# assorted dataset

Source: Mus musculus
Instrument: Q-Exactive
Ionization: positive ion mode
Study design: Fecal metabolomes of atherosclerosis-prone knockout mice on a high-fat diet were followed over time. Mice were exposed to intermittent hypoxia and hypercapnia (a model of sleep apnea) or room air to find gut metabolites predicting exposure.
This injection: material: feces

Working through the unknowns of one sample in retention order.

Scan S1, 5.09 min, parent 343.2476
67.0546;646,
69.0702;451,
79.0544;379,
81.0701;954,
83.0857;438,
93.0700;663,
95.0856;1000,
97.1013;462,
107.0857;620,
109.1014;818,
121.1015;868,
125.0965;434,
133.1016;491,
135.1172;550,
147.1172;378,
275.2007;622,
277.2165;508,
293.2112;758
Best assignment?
Likely formula C19H34O5 ([M+H]+, ion C19H35O5+).
Peak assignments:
  67.0546: C5H7+
  69.0702: C5H9+
  79.0544: C6H7+
  81.0701: C6H9+
  83.0857: C6H11+
  93.0700: C7H9+
  95.0856: C7H11+
  97.1013: C7H13+
  107.0857: C8H11+
  109.1014: C8H13+
  125.0965: C8H13O+
  133.1016: C10H13+
  135.1172: C10H15+
  147.1172: C11H15+
  275.2007: C18H27O2+ loss of CH8O3
  277.2165: C18H29O2+ loss of CH6O3
  293.2112: C18H29O3+ loss of CH6O2

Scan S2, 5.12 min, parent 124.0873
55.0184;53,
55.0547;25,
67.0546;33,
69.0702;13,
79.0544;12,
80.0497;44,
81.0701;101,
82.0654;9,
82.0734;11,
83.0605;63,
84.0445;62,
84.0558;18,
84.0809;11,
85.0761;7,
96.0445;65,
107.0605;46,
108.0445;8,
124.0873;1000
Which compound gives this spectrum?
Composition C6H10N3+; not identified further.

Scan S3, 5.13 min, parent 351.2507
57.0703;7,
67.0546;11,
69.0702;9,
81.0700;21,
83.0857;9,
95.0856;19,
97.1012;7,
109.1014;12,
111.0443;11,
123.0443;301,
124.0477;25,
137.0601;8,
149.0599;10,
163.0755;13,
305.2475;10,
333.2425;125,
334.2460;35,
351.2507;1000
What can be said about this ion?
Likely formula C19H36O4 ([M+Na]+, ion C19H36NaO4+). Another ion of the same compound would help confirm this.
Peak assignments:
  81.0700: C6H9+
  95.0856: C7H11+
  123.0443: C7H7O2+
  351.2507: C19H36NaO4+ (precursor)

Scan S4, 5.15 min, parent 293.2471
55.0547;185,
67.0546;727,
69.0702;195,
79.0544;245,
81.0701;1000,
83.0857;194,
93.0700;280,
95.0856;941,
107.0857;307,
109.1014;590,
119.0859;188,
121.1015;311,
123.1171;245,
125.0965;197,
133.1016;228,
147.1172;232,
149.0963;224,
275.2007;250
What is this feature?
Tentatively the lipid FA 18:3 methyl ester (C19H32O2, [M+H]+).
Peak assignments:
  55.0547: C4H7+
  67.0546: C5H7+
  69.0702: C5H9+
  79.0544: C6H7+
  81.0701: C6H9+
  83.0857: C6H11+
  93.0700: C7H9+
  95.0856: C7H11+
  107.0857: C8H11+
  109.1014: C8H13+
  119.0859: C9H11+
  123.1171: C9H15+
  125.0965: C8H13O+
  133.1016: C10H13+
  147.1172: C11H15+
  149.0963: C10H13O+

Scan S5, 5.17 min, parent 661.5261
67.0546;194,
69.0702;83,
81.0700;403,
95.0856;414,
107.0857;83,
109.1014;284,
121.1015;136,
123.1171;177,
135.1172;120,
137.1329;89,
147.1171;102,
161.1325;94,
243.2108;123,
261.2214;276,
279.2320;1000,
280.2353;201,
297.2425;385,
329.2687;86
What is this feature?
Candidate ion formulas, none certain: C37H73O9+ 0.81. The first would be C37H72O9 as [M+H]+. Under C37H73O9+: assigned ions: 329.2687 C19H37O4+, 297.2425 C18H33O3+, 279.2320 C18H31O2+, 261.2214 C18H29O+, 243.2108 C18H27+, 161.1325 C12H17+, 147.1171 C11H15+, 137.1329 C10H17+, 135.1172 C10H15+, 123.1171 C9H15+, 109.1014 C8H13+, 107.0857 C8H11+, 95.0856 C7H11+, 81.0700 C6H9+, 69.0702 C5H9+, 67.0546 C5H7+. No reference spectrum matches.

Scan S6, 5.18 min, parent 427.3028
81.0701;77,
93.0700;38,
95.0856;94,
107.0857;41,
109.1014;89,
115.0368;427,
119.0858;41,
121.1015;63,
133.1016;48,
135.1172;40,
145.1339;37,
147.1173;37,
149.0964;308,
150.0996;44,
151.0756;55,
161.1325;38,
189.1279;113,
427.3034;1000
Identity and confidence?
Tentative composition C22H44NaO6+.
Peak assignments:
  81.0701: C6H9+
  93.0700: C7H9+
  95.0856: C7H11+
  107.0857: C8H11+
  109.1014: C8H13+
  115.0368: C3H8NaO3+
  119.0858: C9H11+
  133.1016: C10H13+
  135.1172: C10H15+
  147.1173: C11H15+
  149.0964: C10H13O+
  151.0756: C9H11O2+
  161.1325: C12H17+
  189.1279: C13H17O+
  427.3034: C22H44NaO6+ (precursor)

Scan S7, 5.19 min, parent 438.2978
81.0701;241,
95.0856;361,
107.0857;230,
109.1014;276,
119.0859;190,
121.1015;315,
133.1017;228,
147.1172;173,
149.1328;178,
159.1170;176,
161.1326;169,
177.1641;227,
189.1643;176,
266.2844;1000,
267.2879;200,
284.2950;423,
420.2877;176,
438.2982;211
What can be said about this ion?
Probably LPE O-16:1, C21H44NO6P, as [M+H]+.
Peak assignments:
  81.0701: C6H9+
  95.0856: C7H11+
  107.0857: C8H11+
  109.1014: C8H13+
  119.0859: C9H11+
  133.1017: C10H13+
  147.1172: C11H15+
  149.1328: C11H17+
  159.1170: C12H15+
  161.1326: C12H17+
  177.1641: C13H21+
  189.1643: C14H21+
  266.2844: C18H36N+
  284.2950: C18H38NO+
  420.2877: C21H43NO5P+ loss of H2O
  438.2982: C21H45NO6P+ (precursor)

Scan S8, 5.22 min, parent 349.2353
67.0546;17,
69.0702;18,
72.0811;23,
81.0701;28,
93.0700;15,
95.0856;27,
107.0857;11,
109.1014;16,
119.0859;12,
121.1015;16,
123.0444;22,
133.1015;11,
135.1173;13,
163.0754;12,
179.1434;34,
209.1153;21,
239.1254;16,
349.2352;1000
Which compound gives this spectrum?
Likely formula C19H34O4 ([M+Na]+, ion C19H34NaO4+).
Peak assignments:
  67.0546: C5H7+
  69.0702: C5H9+
  81.0701: C6H9+
  93.0700: C7H9+
  95.0856: C7H11+
  107.0857: C8H11+
  109.1014: C8H13+
  119.0859: C9H11+
  123.0444: C7H7O2+
  133.1015: C10H13+
  135.1173: C10H15+
  163.0754: C10H11O2+
  179.1434: C12H19O+
  209.1153: C10H18NaO3+
  239.1254: C11H20NaO4+
  349.2352: C19H34NaO4+ (precursor)

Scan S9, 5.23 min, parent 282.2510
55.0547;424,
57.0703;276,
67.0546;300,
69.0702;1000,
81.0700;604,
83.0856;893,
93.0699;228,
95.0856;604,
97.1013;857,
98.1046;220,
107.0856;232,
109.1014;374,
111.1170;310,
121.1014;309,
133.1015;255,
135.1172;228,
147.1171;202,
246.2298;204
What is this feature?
Composition C18H33O2+; not identified further. What was isolated is the M+1 isotope of that ion.

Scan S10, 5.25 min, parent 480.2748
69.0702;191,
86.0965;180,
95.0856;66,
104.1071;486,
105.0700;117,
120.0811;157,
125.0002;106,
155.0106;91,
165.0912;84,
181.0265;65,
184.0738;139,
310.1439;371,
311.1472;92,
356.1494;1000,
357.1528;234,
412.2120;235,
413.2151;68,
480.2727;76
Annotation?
Losses from the precursor: C5H8 to 412.2120. Candidate ion formulas, none certain: C29H38NO5+ 0.64. The first would be C29H37NO5 as [M+H]+. Under C29H38NO5+: fragment formulas: 412.2120 C24H30NO5+, 356.1494 C20H22NO5+, 310.1439 C19H20NO3+, 165.0912 C10H13O2+, 120.0811 C8H10N+, 105.0700 C8H9+, 104.1071 C5H14NO+, 95.0856 C7H11+, 86.0965 C5H12N+, 69.0702 C5H9+. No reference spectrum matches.

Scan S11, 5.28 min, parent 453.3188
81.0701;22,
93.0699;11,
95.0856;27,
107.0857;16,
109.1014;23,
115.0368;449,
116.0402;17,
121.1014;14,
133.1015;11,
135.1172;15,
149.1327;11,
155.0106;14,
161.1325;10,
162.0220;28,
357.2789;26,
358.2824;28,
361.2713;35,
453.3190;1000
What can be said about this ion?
Tentative composition C24H46NaO6+.
Peak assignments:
  81.0701: C6H9+
  95.0856: C7H11+
  109.1014: C8H13+
  115.0368: C3H8NaO3+
  357.2789: C24H37O2+ loss of H9NaO4
  361.2713: C21H38NaO3+ loss of C3H8O3
  453.3190: C24H46NaO6+ (precursor)

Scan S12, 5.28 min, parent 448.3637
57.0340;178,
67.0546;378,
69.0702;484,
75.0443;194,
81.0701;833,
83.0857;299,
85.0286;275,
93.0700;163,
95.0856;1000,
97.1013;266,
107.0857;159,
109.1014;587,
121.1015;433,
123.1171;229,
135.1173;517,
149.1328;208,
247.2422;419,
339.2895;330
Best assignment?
Tentative composition C24H50NO6+.
Peak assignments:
  57.0340: C3H5O+
  67.0546: C5H7+
  69.0702: C5H9+
  75.0443: C3H7O2+
  81.0701: C6H9+
  83.0857: C6H11+
  85.0286: C4H5O2+
  93.0700: C7H9+
  95.0856: C7H11+
  97.1013: C7H13+
  107.0857: C8H11+
  109.1014: C8H13+
  123.1171: C9H15+
  135.1173: C10H15+
  149.1328: C11H17+
  339.2895: C21H39O3+

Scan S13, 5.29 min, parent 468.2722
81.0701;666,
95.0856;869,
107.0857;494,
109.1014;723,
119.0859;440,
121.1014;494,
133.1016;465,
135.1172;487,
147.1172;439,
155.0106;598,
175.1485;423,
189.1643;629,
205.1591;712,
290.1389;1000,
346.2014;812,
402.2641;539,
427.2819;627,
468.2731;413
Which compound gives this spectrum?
Tentative composition C26H39NNaO5+. Another ion of the same compound would help confirm this.
Peak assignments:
  81.0701: C6H9+
  95.0856: C7H11+
  107.0857: C8H11+
  109.1014: C8H13+
  119.0859: C9H11+
  133.1016: C10H13+
  135.1172: C10H15+
  147.1172: C11H15+
  175.1485: C13H19+
  189.1643: C14H21+
  205.1591: C14H21O+
  290.1389: C16H20NO4+
  346.2014: C20H28NO4+
  402.2641: C24H36NO4+ loss of C2H3NaO
  468.2731: C26H39NNaO5+ (precursor)

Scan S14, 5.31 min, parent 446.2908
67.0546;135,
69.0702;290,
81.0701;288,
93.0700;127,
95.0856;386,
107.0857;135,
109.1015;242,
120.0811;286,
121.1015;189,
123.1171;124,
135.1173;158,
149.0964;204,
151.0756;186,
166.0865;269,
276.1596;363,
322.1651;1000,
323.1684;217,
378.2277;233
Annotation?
Likely formula C26H39NO5 ([M+H]+, ion C26H40NO5+).
Peak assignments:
  67.0546: C5H7+
  69.0702: C5H9+
  81.0701: C6H9+
  93.0700: C7H9+
  95.0856: C7H11+
  107.0857: C8H11+
  109.1015: C8H13+
  120.0811: C8H10N+
  123.1171: C9H15+
  135.1173: C10H15+
  149.0964: C10H13O+
  151.0756: C9H11O2+
  166.0865: C9H12NO2+
  276.1596: C16H22NO3+
  322.1651: C17H24NO5+
  378.2277: C21H32NO5+ loss of C5H8

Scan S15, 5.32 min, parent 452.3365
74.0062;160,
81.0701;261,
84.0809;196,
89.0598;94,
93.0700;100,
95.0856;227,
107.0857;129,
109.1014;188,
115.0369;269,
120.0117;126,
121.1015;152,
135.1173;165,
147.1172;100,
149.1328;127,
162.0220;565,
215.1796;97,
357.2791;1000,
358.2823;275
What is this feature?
[M+NH4]+ of C26H42O5; a weak lead is CC(=O)OC1CC2CC(O)CCC2(C)C2CCC3(C)C(C(C)CCC(=O)O)CCC3C12 or something close to it. Likely class: Steroids and steroid derivatives.
Peak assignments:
  81.0701: C6H9+
  93.0700: C7H9+
  95.0856: C7H11+
  107.0857: C8H11+
  109.1014: C8H13+
  135.1173: C10H15+
  147.1172: C11H15+
  149.1328: C11H17+
  215.1796: C16H23+
  357.2791: C24H37O2+ loss of C2H9NO3
Structure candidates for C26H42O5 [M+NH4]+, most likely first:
  0.19 CC(=O)OC1CC2CC(O)CCC2(C)C2CCC3(C)C(C(C)CCC(=O)O)CCC3C12
  0.13 CC(=O)OC1CC2C(CCC3CC(O)CCC32C)C2CCC(C(C)CCC(=O)O)C12C
  0.03 CC(=O)OC1CCC2(C)C(C1)CC(O)C1C2CCC2(C)C(C(C)CCC(=O)O)CCC12
  0.65 other
